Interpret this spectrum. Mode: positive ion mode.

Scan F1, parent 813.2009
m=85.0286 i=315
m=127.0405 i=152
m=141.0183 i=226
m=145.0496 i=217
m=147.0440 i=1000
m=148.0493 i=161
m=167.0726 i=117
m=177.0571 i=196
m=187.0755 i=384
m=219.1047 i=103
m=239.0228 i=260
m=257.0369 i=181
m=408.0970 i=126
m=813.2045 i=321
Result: Low-mass fragments fit 85.0286 C4H5O2+. tR 264 s.

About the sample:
Organism or sample type: Zea mays with Bacillus subtilis
MS platform: Q-Exactive
Preparation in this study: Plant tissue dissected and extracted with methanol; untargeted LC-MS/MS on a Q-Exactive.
Sample metadata: treatment: Bacillus subtilis inoculation; material: corn plant tissue; extract: methanol
Title: Corn-Bacillus Interaction V
Accession: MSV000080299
